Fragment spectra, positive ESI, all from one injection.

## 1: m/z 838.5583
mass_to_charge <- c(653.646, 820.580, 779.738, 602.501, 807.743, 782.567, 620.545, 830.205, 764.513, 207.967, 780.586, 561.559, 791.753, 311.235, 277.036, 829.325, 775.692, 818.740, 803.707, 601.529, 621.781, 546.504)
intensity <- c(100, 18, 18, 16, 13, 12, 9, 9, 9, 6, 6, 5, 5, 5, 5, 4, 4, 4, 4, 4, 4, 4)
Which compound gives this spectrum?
Tentative composition C46H81NO10P+. Some main peaks are unassigned, so the spectrum may be mixed. RT 43.0 min.

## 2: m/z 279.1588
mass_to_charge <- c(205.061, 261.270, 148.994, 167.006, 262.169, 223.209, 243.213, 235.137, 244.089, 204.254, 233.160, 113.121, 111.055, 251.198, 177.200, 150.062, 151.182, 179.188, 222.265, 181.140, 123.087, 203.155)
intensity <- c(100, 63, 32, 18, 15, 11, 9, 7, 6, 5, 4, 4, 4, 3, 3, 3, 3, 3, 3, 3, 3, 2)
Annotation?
The ion is C16H23O4+. This scan alone may not settle the call. Some main peaks are unassigned, so the spectrum may be mixed. RT 43.2 min.

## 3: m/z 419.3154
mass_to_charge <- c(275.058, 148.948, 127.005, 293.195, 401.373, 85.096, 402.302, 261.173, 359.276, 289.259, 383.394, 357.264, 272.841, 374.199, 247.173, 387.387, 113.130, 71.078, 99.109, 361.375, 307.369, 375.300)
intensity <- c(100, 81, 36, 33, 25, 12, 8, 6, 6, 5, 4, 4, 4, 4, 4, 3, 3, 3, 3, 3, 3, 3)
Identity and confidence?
The ion is C26H43O4+. This scan alone may not settle the call. Some main peaks are unassigned, so the spectrum may be mixed. RT 42.8 min.

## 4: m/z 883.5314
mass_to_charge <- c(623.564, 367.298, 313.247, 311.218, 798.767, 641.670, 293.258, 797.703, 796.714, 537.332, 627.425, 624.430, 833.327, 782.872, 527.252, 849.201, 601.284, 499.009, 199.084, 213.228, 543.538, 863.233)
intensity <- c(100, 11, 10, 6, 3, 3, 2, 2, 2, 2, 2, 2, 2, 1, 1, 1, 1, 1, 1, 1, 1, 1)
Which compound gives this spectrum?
The ion is C47H80O13P+. This scan alone may not settle the call. RT 43.3 min.

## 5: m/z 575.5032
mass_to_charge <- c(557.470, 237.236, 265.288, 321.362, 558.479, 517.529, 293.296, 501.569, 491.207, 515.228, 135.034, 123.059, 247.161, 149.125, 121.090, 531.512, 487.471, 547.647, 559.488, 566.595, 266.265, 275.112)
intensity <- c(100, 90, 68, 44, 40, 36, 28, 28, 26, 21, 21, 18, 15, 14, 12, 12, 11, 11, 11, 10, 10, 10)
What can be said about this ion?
Tentative composition C37H67O4+. This scan alone may not settle the call. RT 43.3 min.

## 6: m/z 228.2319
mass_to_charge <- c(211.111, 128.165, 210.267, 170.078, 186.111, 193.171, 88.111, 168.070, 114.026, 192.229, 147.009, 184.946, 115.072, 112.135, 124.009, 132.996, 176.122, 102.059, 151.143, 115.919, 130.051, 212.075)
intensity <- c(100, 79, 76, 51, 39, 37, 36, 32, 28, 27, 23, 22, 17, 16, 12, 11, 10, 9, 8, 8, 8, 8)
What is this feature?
Tentative composition C14H30NO+. RT 43.5 min.

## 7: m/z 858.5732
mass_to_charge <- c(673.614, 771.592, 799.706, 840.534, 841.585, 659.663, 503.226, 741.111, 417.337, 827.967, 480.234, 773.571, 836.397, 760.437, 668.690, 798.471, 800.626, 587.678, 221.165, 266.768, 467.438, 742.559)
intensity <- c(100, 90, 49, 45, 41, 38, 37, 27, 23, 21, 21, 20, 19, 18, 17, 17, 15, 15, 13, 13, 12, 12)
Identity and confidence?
Tentative composition C48H81N3O8P+. Another ion of the same compound would help confirm this. RT 42.8 min.

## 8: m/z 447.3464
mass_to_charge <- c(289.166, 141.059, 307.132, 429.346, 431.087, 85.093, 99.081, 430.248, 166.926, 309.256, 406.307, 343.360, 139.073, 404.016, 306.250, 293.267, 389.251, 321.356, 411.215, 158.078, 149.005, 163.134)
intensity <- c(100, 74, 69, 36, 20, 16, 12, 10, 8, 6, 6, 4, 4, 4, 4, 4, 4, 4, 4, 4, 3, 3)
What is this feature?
Tentative composition C28H47O4+. Some main peaks are unassigned, so the spectrum may be mixed. RT 43.0 min.

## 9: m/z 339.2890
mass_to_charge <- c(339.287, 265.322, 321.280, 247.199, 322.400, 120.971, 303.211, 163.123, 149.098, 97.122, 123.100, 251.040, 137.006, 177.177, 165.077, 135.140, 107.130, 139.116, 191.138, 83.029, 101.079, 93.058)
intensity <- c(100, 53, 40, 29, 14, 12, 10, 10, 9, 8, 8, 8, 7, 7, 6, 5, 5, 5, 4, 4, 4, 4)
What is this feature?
Precursor loses H2O to 321.280. RT 43.5 min.

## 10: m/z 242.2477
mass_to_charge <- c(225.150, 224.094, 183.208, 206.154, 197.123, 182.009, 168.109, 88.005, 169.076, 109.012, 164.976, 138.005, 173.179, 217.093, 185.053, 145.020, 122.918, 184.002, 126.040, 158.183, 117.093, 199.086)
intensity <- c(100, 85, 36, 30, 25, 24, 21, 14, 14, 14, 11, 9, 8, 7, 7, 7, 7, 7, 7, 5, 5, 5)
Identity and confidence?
Tentative composition C15H32NO+. This scan alone may not settle the call. Some main peaks are unassigned, so the spectrum may be mixed. RT 43.1 min.

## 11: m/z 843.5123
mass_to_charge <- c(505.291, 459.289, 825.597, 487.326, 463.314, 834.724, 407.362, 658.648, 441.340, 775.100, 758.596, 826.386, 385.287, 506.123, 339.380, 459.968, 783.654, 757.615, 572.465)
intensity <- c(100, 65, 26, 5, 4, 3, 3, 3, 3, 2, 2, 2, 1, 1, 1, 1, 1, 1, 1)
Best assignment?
C46H77NaO10P+; most likely C46H77O10P as [M+Na]+. No structure assigned. Likely class: Glycerophospholipids. This scan alone may not settle the call. RT 43.1 min.
Assigned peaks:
- 459.289: C31H39O3+

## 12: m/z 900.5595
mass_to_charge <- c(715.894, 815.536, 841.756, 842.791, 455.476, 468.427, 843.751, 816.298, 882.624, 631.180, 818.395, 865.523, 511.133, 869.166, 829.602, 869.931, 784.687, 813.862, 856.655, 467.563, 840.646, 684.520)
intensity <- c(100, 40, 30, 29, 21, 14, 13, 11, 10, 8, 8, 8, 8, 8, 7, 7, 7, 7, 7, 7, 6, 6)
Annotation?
Tentative composition C47H83NO13P+. Another ion of the same compound would help confirm this. Some main peaks are unassigned, so the spectrum may be mixed. RT 42.7 min.

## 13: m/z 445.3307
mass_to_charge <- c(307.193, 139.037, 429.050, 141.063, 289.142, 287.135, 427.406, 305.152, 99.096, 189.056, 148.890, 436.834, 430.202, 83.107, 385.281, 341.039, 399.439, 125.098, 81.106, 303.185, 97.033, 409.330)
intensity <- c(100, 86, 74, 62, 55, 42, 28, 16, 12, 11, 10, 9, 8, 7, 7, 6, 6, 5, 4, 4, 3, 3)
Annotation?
Tentative composition C28H45O4+. This scan alone may not settle the call. Some main peaks are unassigned, so the spectrum may be mixed. RT 43.5 min.

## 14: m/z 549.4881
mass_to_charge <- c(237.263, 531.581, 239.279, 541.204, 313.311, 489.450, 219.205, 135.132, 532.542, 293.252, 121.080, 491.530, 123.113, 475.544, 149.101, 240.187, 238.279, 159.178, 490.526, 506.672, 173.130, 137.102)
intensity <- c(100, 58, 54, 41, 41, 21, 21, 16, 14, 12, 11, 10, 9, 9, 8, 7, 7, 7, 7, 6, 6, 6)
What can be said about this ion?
Tentative composition C35H65O4+. This scan alone may not settle the call. RT 43.3 min.

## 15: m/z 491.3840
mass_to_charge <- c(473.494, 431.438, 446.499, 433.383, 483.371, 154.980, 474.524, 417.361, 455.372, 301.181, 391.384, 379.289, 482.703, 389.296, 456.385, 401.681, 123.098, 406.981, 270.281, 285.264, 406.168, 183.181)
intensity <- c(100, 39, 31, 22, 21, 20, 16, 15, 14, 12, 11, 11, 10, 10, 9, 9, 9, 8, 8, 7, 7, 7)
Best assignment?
Tentative composition C29H51N2O4+. This scan alone may not settle the call. Some main peaks are unassigned, so the spectrum may be mixed. RT 43.6 min.

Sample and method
Source: Homo sapiens
Instrument: LTQ Orbitrap Velos
Method: lipidomics, positive mode
Time: 7 hours
Material: Calu-3 2B4 cells
Treatment: MERS-CoV expressing RFP infection
Study: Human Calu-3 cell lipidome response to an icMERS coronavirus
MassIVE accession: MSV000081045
